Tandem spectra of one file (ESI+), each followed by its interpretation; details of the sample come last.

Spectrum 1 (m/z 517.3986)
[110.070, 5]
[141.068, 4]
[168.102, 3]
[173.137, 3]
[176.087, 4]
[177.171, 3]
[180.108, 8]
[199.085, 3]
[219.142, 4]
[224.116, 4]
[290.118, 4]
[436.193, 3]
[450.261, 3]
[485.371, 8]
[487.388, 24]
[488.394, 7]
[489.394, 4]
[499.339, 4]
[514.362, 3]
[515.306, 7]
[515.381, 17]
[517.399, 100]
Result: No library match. Formula: undetermined. Mass differences fit CH2O to 487.388, CH4O to 485.371. tR 8.2 min.

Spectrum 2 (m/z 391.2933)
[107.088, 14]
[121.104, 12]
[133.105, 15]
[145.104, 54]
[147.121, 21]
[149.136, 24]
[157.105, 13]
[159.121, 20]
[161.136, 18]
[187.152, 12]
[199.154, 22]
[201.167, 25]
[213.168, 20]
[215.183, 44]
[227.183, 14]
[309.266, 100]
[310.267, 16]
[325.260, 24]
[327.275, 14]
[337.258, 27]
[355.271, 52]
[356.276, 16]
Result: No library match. Formula: undetermined. Mass differences fit 2 H2O to 355.271, CH2O2 + H2O to 327.275. tR 7.8 min.

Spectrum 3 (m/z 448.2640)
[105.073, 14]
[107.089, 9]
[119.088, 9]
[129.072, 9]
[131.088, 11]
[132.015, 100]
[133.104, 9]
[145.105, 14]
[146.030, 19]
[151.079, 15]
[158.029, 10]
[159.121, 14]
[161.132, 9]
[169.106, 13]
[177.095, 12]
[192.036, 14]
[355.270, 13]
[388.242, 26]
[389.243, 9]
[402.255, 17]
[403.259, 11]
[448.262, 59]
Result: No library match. Formula: undetermined. Mass differences fit CH2O2 to 402.255, C2H4O2 to 388.242. Small ions: 161.132 C12H17+. tR 8.5 min.

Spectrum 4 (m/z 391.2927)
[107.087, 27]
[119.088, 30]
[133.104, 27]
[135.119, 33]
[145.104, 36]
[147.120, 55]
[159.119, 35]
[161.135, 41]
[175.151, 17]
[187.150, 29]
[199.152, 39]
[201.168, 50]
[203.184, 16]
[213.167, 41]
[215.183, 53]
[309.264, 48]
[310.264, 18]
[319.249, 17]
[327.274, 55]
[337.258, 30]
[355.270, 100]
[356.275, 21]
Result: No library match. Formula: undetermined. Mass differences fit 2 H2O to 355.270. tR 7.6 min.

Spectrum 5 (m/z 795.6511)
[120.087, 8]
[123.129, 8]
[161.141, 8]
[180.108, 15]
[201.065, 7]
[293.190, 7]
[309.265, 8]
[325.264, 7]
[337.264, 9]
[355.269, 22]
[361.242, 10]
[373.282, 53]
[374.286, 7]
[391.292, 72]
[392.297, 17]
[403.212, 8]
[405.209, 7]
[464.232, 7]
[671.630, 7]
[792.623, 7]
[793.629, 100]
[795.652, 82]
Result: Ion formula probably C51H87O6+. tR 7.8 min.

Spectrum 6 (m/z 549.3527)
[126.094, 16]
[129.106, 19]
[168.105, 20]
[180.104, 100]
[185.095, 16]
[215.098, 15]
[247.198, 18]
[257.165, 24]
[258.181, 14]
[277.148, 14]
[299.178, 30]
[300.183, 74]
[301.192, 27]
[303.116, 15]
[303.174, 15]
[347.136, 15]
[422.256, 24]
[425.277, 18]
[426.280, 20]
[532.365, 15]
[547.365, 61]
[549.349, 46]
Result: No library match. Formula: undetermined. tR 7.2 min.

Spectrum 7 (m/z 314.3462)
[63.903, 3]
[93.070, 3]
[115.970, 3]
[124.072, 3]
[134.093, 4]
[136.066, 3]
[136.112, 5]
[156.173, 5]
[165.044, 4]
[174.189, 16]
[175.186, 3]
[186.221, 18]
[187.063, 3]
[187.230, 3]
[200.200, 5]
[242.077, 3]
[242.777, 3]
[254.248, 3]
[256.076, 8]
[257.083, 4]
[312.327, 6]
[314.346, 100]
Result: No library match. Formula: undetermined. Small ions: 93.070 C7H9+. tR 7.3 min.

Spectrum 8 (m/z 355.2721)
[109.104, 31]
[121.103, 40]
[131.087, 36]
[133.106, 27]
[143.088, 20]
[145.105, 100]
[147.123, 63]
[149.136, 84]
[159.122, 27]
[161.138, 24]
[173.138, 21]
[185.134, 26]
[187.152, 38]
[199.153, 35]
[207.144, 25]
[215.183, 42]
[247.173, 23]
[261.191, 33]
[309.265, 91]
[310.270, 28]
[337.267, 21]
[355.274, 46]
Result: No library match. Formula: undetermined. Mass differences fit CH2O2 to 309.265. Small ions: 147.123 C5H15N4O+. tR 7.9 min.

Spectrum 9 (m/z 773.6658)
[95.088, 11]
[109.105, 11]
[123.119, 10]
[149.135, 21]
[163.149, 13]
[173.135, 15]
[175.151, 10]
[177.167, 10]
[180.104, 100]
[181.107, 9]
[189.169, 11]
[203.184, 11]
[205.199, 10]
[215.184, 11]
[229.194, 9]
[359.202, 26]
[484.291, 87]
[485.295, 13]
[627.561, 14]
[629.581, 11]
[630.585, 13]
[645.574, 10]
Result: Ion formula probably C49H89O6+. Much of the strong signal is not assigned to this ion. tR 7.5 min.

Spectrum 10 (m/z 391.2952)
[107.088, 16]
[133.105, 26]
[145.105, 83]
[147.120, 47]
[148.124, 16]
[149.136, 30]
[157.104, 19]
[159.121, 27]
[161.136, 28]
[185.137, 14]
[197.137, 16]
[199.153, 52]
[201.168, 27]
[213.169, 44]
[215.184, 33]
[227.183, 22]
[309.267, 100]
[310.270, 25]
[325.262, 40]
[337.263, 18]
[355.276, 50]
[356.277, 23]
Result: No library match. Formula: undetermined. Mass differences fit 2 H2O to 355.276, 3 H2O to 337.263. tR 8.1 min.

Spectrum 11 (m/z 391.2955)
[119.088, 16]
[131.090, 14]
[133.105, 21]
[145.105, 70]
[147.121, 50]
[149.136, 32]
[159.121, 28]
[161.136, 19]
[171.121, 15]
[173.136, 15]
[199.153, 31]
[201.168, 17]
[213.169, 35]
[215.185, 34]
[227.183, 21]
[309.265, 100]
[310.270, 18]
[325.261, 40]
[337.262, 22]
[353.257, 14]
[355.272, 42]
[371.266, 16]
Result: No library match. Formula: undetermined. Mass differences fit 2 H2O to 355.272, 3 H2O to 337.262. tR 8.1 min.

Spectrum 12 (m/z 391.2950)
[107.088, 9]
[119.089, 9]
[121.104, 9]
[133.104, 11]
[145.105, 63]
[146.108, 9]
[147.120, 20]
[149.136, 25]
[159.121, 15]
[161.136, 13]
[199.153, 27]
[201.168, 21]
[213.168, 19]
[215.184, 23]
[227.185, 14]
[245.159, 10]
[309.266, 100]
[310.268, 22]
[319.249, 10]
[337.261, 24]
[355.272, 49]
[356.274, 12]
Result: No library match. Formula: undetermined. Mass differences fit 2 H2O to 355.272, 3 H2O to 337.261. tR 7.8 min.

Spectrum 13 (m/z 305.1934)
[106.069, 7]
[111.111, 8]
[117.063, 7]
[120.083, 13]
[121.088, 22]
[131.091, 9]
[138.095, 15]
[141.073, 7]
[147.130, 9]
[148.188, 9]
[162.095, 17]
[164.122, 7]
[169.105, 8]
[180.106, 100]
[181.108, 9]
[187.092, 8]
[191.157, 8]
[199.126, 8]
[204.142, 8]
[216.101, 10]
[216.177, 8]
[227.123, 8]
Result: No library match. Formula: undetermined. tR 7.5 min.

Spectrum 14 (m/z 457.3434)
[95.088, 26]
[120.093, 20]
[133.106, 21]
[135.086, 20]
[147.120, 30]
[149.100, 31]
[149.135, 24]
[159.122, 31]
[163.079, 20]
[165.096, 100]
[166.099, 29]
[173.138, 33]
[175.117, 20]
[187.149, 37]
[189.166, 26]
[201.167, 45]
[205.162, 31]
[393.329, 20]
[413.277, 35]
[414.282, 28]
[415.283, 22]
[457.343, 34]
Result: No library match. Formula: undetermined. Mass differences fit CH2O2 + H2O to 393.329. Small ions: 173.138 C7H17N4O+. tR 8.1 min.

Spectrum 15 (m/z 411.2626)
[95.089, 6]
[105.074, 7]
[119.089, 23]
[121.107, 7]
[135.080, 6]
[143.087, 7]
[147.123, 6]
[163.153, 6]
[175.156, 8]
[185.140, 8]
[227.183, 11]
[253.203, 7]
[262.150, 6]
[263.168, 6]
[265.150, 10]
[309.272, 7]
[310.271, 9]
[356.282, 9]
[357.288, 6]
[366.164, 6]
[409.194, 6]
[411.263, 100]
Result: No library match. Formula: undetermined. Small ions: 147.123 C5H15N4O+. tR 8.0 min.

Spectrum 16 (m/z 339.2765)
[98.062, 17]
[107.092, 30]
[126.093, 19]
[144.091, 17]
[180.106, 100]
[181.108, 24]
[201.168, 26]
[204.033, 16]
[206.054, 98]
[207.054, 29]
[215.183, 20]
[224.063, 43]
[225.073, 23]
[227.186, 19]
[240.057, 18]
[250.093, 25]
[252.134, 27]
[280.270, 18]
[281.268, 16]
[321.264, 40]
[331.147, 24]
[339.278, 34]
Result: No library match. Formula: undetermined. Mass differences fit H2O to 321.264. tR 7.7 min.

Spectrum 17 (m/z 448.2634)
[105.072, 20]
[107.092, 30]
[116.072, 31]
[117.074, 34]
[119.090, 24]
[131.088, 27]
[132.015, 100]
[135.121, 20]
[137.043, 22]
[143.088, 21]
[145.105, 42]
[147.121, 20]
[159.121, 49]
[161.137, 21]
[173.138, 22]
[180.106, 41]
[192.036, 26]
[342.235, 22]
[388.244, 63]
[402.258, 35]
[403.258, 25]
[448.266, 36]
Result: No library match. Formula: undetermined. Mass differences fit CH2O2 to 402.258, C2H4O2 to 388.244. tR 8.3 min.

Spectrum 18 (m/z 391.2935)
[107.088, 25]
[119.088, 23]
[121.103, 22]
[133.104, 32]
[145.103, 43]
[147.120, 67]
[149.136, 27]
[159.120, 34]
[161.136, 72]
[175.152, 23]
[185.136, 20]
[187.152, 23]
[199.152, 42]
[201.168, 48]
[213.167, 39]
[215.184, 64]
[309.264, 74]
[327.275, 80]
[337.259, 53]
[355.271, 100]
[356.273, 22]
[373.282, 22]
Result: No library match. Formula: undetermined. Mass differences fit H2O to 373.282, 2 H2O to 355.271, CH2O2 + H2O to 327.275. tR 7.5 min.

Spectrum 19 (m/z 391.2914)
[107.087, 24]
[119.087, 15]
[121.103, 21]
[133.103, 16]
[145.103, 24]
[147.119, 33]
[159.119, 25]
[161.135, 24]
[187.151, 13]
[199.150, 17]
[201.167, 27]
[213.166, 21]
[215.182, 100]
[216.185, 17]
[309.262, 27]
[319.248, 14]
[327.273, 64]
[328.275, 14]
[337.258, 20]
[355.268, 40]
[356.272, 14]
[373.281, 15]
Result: Ion formula probably C23H39N2O3+. This ion alone may not settle the call. Much of the strong signal is not assigned to this ion. tR 7.4 min.

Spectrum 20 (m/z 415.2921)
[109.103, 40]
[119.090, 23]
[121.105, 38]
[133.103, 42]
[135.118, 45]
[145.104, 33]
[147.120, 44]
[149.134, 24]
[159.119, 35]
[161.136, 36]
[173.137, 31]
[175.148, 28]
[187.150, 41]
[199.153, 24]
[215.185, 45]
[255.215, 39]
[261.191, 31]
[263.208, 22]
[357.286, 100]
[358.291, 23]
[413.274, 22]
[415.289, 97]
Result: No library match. Formula: undetermined. tR 7.7 min.

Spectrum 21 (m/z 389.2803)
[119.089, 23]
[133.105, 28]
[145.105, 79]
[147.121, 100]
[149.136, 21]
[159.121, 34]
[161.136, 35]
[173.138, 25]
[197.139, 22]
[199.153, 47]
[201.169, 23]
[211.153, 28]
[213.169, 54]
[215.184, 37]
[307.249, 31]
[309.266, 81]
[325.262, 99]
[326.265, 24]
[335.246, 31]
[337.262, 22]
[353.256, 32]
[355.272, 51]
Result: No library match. Formula: undetermined. Mass differences fit 3 H2O to 335.246, CH2O2 + H2O to 325.262. Small ions: 173.138 C7H17N4O+. tR 8.0 min.

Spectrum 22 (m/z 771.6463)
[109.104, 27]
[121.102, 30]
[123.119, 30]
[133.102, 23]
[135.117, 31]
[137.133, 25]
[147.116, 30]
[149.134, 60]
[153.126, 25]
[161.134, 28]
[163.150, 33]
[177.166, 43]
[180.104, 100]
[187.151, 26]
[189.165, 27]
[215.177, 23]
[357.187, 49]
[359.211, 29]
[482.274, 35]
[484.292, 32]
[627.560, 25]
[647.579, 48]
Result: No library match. Formula: undetermined. Small ions: 147.116 C11H15+, 137.133 C10H17+, 135.117 C10H15+, 133.102 C10H13+. tR 7.4 min.

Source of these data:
The study covers: Homo sapiens, Rattus norvegicus
MS platform: maXis
Preparation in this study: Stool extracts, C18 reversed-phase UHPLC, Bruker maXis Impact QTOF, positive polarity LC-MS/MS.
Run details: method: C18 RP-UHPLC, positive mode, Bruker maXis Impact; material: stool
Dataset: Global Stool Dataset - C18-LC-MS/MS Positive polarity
Keywords: Stool
